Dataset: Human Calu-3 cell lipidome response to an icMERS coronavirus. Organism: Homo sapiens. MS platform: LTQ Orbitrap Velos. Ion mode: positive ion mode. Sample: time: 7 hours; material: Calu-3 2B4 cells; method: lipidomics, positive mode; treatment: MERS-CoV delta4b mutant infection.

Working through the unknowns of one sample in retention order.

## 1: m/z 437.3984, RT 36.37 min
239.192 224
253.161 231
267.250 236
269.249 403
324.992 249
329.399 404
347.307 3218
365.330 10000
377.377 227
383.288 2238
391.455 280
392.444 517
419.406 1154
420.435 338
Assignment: Best ion formula, uncertain: C28H53O3+. A better scan would help confirm this. Some main peaks are unassigned, so the spectrum may be mixed.

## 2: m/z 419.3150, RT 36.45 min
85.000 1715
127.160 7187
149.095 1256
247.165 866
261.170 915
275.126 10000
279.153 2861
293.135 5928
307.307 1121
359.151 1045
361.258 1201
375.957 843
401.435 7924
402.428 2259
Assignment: Composition C26H43O4+; not identified further. A better scan would help confirm this. Some main peaks are unassigned, so the spectrum may be mixed.

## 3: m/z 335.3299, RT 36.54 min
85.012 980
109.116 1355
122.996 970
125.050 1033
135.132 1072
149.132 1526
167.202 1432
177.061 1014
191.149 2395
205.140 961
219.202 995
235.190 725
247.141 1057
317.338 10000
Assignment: Composition C23H43O+; not identified further. A better scan would help confirm this. Some main peaks are unassigned, so the spectrum may be mixed.

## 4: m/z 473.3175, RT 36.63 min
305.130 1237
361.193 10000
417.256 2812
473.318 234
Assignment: Likely formula C29H45O3P ([M+H]+, ion C29H46O3P+). Likely class: Benzene and substituted derivatives.
Peak formulas, by exact mass: 305.130 C17H22O3P+; 361.193 C21H30O3P+; 417.256 C25H38O3P+; 473.318 precursor
Chance of each structure for C29H45O3P [M+H]+: CC(C)(C)c1ccc(OP(C)(=O)Oc2ccc(C(C)(C)C)cc2C(C)(C)C)c(C(C)(C)C)c1: 0.30; bis(2,4-ditert-butylphenyl) methyl phosphite, COP(Oc1ccc(C(C)(C)C)cc1C(C)(C)C)Oc1ccc(C(C)(C)C)cc1C(C)(C)C: 0.11; Cc1cc(C(C)(C)C)c(OP(O)Oc2ccc(C(C)(C)C)cc2C(C)(C)C)c(C(C)(C)C)c1: 0.04; Cc1cc(C(C)(C)C)cc(C(C)(C)C)c1OP(O)Oc1ccc(C(C)(C)C)cc1C(C)(C)C: 0.03; not listed: 0.52

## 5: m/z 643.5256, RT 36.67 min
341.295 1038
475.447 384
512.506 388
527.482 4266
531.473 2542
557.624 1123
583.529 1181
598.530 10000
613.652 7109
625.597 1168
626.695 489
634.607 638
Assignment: Reads as inorganic or metal-containing ion.

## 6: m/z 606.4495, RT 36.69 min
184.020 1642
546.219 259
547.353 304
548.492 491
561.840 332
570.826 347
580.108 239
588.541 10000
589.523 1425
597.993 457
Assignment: Composition C32H65NO7P+; not identified further. A better scan would help confirm this. Some main peaks are unassigned, so the spectrum may be mixed.

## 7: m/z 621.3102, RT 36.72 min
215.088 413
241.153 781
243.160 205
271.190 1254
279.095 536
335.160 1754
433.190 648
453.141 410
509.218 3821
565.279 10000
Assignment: Composition C33H51O7P2+; not identified further. A better scan would help confirm this.

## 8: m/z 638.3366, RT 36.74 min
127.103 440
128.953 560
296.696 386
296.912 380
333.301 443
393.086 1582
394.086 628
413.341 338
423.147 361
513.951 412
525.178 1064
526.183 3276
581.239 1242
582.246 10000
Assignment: Best ion formula, uncertain: C33H54NO7P2+. This ion alone may not settle the call. Some main peaks are unassigned, so the spectrum may be mixed.

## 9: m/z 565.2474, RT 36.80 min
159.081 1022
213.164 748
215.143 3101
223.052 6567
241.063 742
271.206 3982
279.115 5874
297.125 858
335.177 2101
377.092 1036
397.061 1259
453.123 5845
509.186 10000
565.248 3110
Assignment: Best ion formula, uncertain: C29H43O7P2+.
Peak formulas, by exact mass: 159.081 C11H11O+; 213.164 C16H21+; 215.143 C15H19O+; 223.052 C11H12O3P+; 241.063 C11H14O4P+; 271.206 C19H27O+; 279.115 C15H20O3P+; 297.125 C15H22O4P+; 335.177 C19H28O3P+; 377.092 C15H23O7P2+; 397.061 C17H19O7P2+; 453.123 C21H27O7P2+; 509.186 C25H35O7P2+; 565.248 precursor

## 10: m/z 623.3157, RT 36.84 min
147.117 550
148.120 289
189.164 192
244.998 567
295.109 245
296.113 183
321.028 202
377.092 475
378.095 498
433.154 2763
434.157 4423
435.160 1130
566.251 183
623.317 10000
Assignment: Best ion formula, uncertain: C33H51O7P2+. The selected precursor is its M+2 isotope peak.

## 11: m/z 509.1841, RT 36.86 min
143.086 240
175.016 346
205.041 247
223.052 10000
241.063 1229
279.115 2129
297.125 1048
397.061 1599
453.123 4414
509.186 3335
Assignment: Reads as metal adduct ion.

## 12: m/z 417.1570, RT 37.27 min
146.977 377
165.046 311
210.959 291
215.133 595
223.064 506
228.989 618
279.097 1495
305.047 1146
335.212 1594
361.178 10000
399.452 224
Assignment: Best ion formula, uncertain: C19H31O6P2+. A better scan would help confirm this.

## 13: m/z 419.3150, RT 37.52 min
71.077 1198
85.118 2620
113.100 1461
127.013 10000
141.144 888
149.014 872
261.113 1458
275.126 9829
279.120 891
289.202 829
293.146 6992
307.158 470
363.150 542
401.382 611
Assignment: Composition C26H43O4+; not identified further. A better scan would help confirm this. Some main peaks are unassigned, so the spectrum may be mixed.

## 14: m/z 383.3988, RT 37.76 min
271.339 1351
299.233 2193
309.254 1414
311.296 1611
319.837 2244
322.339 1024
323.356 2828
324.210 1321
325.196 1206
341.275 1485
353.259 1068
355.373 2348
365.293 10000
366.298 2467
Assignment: Best ion formula, uncertain: C24H51N2O+. A better scan would help confirm this.

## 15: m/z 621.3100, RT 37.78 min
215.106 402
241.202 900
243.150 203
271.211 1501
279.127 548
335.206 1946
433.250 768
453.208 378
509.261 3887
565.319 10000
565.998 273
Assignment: Likely formula C33H50O7P2 ([M+H]+, ion C33H51O7P2+). Likely class: Benzene and substituted derivatives. A better scan would help confirm this.
Peak formulas, by exact mass: 215.106 C14H15O2+; 279.127 C12H25O3P2+; 433.250 C25H38O4P+; 565.319 C31H51O5P2+
Chance of each structure for C33H50O7P2 [M+H]+: CC(C)(C)c1ccc(OP2OCC3(CO2)COP(=O)(Oc2ccc(C(C)(C)C)cc2C(C)(C)C)OC3)c(C(C)(C)C)c1: 0.29; CC(C)(C)c1ccc(OP2(=O)OCC3(CO2)COP(=O)(c2ccc(C(C)(C)C)cc2C(C)(C)C)OC3)c(C(C)(C)C)c1 (in silico): 0.03; not listed: 0.68

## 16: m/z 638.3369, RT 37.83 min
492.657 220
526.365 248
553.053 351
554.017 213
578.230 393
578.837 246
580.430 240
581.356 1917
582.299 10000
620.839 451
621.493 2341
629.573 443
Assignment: Best ion formula, uncertain: C33H54NO7P2+. This ion alone may not settle the call. Some main peaks are unassigned, so the spectrum may be mixed.

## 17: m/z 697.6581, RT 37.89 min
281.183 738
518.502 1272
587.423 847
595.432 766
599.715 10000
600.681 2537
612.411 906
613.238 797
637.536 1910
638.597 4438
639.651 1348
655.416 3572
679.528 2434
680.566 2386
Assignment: Best ion formula, uncertain: C44H86N2NaO2+. This ion alone may not settle the call. Some main peaks are unassigned, so the spectrum may be mixed.

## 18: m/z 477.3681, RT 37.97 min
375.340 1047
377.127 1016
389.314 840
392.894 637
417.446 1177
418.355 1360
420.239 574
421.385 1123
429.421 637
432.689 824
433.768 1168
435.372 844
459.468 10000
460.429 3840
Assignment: Best ion formula, uncertain: C28H49N2O4+. A better scan would help confirm this.

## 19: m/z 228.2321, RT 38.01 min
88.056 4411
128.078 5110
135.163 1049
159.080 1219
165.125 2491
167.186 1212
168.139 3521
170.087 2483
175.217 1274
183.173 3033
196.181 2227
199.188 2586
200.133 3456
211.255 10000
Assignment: Best ion formula, uncertain: C14H30NO+. A better scan would help confirm this.

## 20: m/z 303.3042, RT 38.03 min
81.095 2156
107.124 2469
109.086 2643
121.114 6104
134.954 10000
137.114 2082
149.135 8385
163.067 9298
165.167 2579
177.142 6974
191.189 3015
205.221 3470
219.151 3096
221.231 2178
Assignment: Composition C22H39+; not identified further. A better scan would help confirm this. Some main peaks are unassigned, so the spectrum may be mixed.

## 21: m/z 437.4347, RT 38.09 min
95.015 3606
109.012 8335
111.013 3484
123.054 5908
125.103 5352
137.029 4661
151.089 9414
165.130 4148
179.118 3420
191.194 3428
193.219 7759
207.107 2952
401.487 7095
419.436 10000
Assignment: Composition C29H57O2+; not identified further. A better scan would help confirm this. Some main peaks are unassigned, so the spectrum may be mixed.

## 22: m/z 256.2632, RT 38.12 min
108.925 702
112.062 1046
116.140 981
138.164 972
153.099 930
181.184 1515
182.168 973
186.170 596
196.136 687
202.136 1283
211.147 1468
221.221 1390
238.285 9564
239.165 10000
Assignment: Best ion formula, uncertain: C16H34NO+. A better scan would help confirm this.

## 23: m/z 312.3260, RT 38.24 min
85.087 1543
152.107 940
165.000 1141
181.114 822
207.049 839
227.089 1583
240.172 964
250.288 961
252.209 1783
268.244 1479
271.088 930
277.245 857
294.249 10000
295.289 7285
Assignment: Best ion formula, uncertain: C20H42NO+. A better scan would help confirm this. Some main peaks are unassigned, so the spectrum may be mixed.

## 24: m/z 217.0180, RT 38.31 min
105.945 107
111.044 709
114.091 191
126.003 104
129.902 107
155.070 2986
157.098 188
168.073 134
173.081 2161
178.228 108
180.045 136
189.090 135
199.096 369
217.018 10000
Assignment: Unassigned.

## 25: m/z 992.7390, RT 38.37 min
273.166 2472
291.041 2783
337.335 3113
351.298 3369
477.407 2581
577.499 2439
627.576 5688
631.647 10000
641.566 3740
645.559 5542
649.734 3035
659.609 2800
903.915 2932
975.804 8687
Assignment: Best ion formula, uncertain: C57H102NO12+. A better scan would help confirm this.

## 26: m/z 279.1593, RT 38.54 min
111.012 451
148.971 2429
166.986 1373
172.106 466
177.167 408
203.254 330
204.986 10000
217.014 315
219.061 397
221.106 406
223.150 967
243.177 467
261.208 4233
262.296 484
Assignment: Best ion formula, uncertain: C16H23O4+. A better scan would help confirm this. Some main peaks are unassigned, so the spectrum may be mixed.

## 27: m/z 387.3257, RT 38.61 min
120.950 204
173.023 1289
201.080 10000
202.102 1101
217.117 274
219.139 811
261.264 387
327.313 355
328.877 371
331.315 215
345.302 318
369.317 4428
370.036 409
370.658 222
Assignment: Best ion formula, uncertain: C26H43O2+.

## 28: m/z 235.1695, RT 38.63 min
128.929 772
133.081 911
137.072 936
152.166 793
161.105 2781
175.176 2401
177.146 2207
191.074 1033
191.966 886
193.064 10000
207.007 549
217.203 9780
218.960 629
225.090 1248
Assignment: Best ion formula, uncertain: C15H23O2+. A better scan would help confirm this. Some main peaks are unassigned, so the spectrum may be mixed.

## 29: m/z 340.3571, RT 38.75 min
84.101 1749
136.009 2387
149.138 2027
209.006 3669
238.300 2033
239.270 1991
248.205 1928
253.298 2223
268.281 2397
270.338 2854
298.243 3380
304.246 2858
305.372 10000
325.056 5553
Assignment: Best ion formula, uncertain: C22H46NO+. A better scan would help confirm this.
